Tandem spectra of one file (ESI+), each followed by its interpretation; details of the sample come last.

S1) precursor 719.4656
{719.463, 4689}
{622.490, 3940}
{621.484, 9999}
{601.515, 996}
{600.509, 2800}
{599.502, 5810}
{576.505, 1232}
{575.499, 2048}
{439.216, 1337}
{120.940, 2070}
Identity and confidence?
Tentative composition C39H69NaO8P+. Confidence 0.51. Observed at 408 s.
Fragment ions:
- 599.502 C37H68NaO4+
- 621.484 C39H66NaO4+ (H3PO4 lost)
- 719.463 precursor

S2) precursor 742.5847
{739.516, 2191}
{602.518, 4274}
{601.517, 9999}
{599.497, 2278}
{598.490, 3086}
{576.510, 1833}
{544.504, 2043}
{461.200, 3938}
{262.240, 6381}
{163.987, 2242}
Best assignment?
Tentatively the lipid HexCer 36:2;O3 (C42H79NO9, [M+H]+). Observed at 443 s.

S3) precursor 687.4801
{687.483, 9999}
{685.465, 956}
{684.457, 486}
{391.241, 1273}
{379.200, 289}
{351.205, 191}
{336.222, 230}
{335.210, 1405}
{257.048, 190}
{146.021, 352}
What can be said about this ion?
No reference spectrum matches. Formula: undetermined. Observed at 371 s.

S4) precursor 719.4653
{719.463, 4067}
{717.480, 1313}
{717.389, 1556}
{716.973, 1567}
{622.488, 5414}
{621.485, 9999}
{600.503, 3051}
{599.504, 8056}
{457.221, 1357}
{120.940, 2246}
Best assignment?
Tentative composition C39H69NaO8P+. Observed at 370 s.

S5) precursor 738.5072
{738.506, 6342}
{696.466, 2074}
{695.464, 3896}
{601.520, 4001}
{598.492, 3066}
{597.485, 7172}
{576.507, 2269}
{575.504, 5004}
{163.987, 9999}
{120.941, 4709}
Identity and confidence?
Likely the lipid PE 34:2 (C39H74NO8P, [M+Na]+). Another ion of the same compound would help confirm this. Confidence 0.73. Observed at 416 s.
Fragment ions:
- 575.504 C37H67O4+
- 597.485 C37H66NaO4+
- 598.492 C33H70NNaO4P+
- 695.464 C37H69NaO8P+ (C2H5N lost)
- 738.506 precursor

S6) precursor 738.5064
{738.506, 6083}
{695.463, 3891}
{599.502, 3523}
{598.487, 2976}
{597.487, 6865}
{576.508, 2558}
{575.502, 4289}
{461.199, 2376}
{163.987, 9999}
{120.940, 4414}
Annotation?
Likely the lipid PE 34:2 (C39H74NO8P, [M+Na]+). Another ion of the same compound would help confirm this. Confidence 0.73. Observed at 413 s.
Fragment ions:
- 599.502 C37H68NaO4+
- 695.463 C37H69NaO8P+ (C2H5N lost)
- 738.506 precursor

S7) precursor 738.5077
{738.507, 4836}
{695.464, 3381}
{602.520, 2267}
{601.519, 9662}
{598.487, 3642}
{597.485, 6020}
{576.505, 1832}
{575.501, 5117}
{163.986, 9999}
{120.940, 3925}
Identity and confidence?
Likely the lipid PE 34:2 (C39H74NO8P, [M+Na]+). Another ion of the same compound would help confirm this. Confidence 0.71. Observed at 424 s.
Fragment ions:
- 601.519 C37H70NaO4+
- 695.464 C37H69NaO8P+ (C2H5N lost)
- 738.507 precursor

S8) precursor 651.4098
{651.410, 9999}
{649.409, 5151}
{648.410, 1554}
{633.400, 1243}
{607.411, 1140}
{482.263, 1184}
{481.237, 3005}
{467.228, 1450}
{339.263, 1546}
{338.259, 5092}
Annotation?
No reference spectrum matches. Formula: undetermined. Precursor loses H2O to 633.400. Observed at 385 s.

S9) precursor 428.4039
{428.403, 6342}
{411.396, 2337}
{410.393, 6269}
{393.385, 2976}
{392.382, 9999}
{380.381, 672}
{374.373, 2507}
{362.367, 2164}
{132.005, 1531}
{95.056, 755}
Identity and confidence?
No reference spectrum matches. Formula: undetermined. Precursor loses H2O to 410.393, 2 H2O to 392.382, 3 H2O to 374.373. Observed at 361 s.

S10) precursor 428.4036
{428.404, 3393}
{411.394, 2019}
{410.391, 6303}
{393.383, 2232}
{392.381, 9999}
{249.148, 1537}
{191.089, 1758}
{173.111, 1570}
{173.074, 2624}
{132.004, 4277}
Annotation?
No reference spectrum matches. Formula: undetermined. Precursor loses H2O to 410.391, 2 H2O to 392.381. Observed at 365 s.

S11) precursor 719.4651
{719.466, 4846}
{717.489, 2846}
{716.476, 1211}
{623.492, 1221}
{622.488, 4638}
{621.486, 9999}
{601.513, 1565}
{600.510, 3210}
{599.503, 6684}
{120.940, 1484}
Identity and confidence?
Tentative composition C39H69NaO8P+. Confidence 0.51. Observed at 373 s.
Fragment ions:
- 599.503 C37H68NaO4+
- 621.486 C39H66NaO4+ (H3PO4 lost)
- 719.466 precursor

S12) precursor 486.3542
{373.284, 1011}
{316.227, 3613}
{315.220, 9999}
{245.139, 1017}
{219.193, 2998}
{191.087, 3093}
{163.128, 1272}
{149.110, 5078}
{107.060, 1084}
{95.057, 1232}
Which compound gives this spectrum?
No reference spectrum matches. Formula: undetermined. Small ions: 107.060 C6H7N2+. Observed at 376 s.

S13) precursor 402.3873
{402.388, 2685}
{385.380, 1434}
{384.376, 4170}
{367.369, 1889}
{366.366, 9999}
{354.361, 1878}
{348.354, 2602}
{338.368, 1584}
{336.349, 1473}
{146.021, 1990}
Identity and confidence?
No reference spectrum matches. Formula: undetermined. Precursor loses H2O to 384.376, 2 H2O to 366.366, 3 H2O to 348.354. Observed at 359 s.

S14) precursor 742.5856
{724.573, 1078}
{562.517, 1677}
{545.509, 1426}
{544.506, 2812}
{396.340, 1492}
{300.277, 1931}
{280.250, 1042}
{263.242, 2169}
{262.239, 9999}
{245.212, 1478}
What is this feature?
Tentatively the lipid HexCer 36:2;O3 (C42H79NO9, [M+H]+). Confidence 0.51. Observed at 439 s.
Fragment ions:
- 245.212 C14H29O3+
- 262.239 C14H32NO3+
- 396.340 C28H44O+•
- 545.509 C40H65+
- 562.517 C36H68NO3+
- 724.573 C42H78NO8+ (H2O lost)

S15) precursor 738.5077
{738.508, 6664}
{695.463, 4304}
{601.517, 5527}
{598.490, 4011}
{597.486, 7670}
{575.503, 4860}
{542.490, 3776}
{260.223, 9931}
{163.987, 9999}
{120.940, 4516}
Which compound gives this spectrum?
Tentatively the lipid PE 34:2 (C39H74NO8P, [M+Na]+). Another ion of the same compound would help confirm this. Confidence 0.65. Observed at 418 s.
Fragment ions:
- 260.223 C14H30NO3+
- 601.517 C37H70NaO4+
- 695.463 C37H69NaO8P+ (C2H5N lost)
- 738.508 precursor

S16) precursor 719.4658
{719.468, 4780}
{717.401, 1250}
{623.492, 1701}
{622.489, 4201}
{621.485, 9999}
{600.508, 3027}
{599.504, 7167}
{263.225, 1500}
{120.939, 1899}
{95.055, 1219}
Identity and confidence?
Tentative composition C39H69NaO8P+. Confidence 0.51. Observed at 369 s.
Fragment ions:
- 599.504 C37H68NaO4+
- 621.485 C39H66NaO4+ (H3PO4 lost)
- 719.468 precursor

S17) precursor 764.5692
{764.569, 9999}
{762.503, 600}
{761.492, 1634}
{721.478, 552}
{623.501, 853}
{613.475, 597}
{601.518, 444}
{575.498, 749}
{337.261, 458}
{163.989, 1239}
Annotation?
Tentative composition C42H79NNaO9+. Another ion of the same compound would help confirm this. Observed at 442 s.

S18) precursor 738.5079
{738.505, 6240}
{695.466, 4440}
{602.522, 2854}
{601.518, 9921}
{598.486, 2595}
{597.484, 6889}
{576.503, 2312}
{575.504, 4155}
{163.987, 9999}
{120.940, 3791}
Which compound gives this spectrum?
Tentative composition C41H73NO8P+. A better scan would help confirm this. Confidence 0.75. Observed at 428 s.
Fragment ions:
- 575.504 C37H67O4+
- 601.518 C39H69O4+
- 695.466 C39H68O8P+ (C2H5N lost)
- 738.505 precursor

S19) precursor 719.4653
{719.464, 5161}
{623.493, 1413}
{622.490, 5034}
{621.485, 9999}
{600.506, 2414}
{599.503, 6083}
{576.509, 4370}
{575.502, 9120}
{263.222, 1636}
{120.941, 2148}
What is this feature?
Likely the lipid PA 36:4 (C39H69O8P, [M+Na]+). A better scan would help confirm this. Confidence 0.85. Observed at 410 s.
Fragment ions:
- 263.222 C14H31O4+
- 599.503 C37H68NaO4+
- 621.485 C39H66NaO4+ (H3PO4 lost)
- 622.490 C39H67NaO4+•
- 719.464 precursor

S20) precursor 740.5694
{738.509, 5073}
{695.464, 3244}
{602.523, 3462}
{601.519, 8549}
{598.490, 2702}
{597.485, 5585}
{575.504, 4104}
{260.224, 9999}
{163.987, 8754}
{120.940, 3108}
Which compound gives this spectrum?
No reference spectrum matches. Formula: undetermined. Observed at 421 s.

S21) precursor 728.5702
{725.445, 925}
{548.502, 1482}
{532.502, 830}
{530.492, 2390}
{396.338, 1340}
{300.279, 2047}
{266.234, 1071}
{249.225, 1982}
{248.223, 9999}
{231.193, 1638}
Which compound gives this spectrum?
Likely the lipid HexCer 35:2;O3 (C41H77NO9, [M+H]+). Confidence 0.76. Observed at 427 s.
Fragment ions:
- 248.223 C13H30NO3+
- 396.338 C28H44O+•
- 530.492 C35H64NO2+
- 548.502 C35H66NO3+

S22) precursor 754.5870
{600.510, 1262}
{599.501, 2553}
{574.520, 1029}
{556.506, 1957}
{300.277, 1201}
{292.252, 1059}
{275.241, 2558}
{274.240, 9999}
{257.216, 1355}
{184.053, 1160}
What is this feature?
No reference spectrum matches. Formula: undetermined. Precursor loses C6H12O6 to 574.520. Observed at 432 s.

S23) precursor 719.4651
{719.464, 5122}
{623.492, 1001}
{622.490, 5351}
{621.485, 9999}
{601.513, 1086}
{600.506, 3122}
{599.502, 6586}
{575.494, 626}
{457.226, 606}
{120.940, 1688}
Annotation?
Tentatively the lipid PA 36:4 (C39H69O8P, [M+Na]+). Confidence 0.50. Observed at 403 s.
Fragment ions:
- 599.502 C37H68NaO4+
- 621.485 C39H66NaO4+ (H3PO4 lost)
- 622.490 C39H67NaO4+•

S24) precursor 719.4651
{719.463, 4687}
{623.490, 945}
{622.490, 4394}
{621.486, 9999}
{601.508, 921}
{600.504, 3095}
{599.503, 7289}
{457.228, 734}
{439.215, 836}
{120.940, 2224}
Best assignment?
Tentatively the lipid PA 36:4 (C39H69O8P, [M+Na]+). Confidence 0.51. Observed at 405 s.
Fragment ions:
- 599.503 C37H68NaO4+
- 621.486 C39H66NaO4+ (H3PO4 lost)
- 719.463 precursor

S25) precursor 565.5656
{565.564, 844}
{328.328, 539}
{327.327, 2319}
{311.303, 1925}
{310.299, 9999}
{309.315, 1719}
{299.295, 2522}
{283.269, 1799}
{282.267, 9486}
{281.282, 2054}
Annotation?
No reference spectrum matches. Candidate ion formulas, none certain: C36H73N2O2+ (63% of fragment height). Observed at 444 s.

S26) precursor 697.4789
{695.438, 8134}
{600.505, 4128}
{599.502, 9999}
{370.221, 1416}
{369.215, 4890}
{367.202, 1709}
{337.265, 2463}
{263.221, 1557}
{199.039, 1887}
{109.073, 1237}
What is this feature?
Likely the lipid PA 34:1 (C37H71O8P, [M+Na]+). Confidence 0.88. Observed at 433 s.
Fragment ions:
- 199.039 C12H7O3+
- 263.221 C14H31O4+
- 369.215 C18H35NaO4P+
- 599.502 C37H68NaO4+ (H3PO4 lost)

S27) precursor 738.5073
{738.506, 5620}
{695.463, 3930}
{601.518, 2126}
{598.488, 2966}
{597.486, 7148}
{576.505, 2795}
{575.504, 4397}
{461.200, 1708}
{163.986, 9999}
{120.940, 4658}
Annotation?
Likely the lipid PE 34:2 (C39H74NO8P, [M+Na]+). Another ion of the same compound would help confirm this. Confidence 0.73. Observed at 415 s.
Fragment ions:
- 601.518 C37H70NaO4+
- 695.463 C37H69NaO8P+ (C2H5N lost)
- 738.506 precursor

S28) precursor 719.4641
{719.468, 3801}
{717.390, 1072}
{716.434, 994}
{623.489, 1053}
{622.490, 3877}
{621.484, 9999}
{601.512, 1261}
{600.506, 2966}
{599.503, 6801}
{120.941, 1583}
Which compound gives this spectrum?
Tentative composition C39H69NaO8P+. Confidence 0.51. Observed at 367 s.
Fragment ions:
- 599.503 C37H68NaO4+
- 621.484 C39H66NaO4+ (H3PO4 lost)
- 719.468 precursor

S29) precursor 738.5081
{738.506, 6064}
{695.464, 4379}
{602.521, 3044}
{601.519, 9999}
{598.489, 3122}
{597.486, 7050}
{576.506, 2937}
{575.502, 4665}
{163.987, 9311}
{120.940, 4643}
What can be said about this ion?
Likely the lipid PE 34:2 (C39H74NO8P, [M+Na]+). Another ion of the same compound would help confirm this. Confidence 0.71. Observed at 426 s.
Fragment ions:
- 695.464 C37H69NaO8P+ (C2H5N lost)
- 738.506 precursor

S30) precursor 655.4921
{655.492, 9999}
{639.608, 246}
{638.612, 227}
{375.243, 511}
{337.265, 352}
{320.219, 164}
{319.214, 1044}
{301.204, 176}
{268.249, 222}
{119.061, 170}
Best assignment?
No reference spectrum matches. Formula: undetermined. Observed at 432 s.

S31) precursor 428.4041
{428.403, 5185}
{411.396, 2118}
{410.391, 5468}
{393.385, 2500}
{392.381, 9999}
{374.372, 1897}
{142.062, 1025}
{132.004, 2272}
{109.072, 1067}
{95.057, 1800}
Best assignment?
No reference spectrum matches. Formula: undetermined. Precursor loses H2O to 410.391, 2 H2O to 392.381, 3 H2O to 374.372. Observed at 363 s.

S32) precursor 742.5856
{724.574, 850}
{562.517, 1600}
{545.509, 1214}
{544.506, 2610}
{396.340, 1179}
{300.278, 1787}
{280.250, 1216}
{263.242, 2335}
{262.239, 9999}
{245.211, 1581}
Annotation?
Tentatively the lipid HexCer 36:2;O3 (C42H79NO9, [M+H]+). Confidence 0.51. Observed at 440 s.
Fragment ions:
- 245.211 C14H29O3+
- 262.239 C14H32NO3+
- 396.340 C28H44O+•
- 562.517 C36H68NO3+
- 724.574 C42H78NO8+ (H2O lost)

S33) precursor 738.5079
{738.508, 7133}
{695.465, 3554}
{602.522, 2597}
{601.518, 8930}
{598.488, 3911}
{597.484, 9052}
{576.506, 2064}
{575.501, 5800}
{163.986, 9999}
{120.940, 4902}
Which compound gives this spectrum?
Likely the lipid PE 34:2 (C39H74NO8P, [M+Na]+). Another ion of the same compound would help confirm this. Confidence 0.71. Observed at 422 s.
Fragment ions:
- 597.484 C37H66NaO4+
- 601.518 C37H70NaO4+
- 695.465 C37H69NaO8P+ (C2H5N lost)
- 738.508 precursor

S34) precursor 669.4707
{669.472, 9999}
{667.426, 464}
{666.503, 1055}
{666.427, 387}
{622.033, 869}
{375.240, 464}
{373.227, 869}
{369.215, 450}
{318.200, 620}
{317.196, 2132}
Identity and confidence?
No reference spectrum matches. Formula: undetermined. Observed at 394 s.

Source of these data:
Source: Ramaria cystidiophora var. citronella
MS platform: impact HD
Material: mushroom fruiting body tissue
Setting: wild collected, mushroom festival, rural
Extract: methanol
Dataset: Mount Pisgah Mushrooms 2019 Samples
Accession: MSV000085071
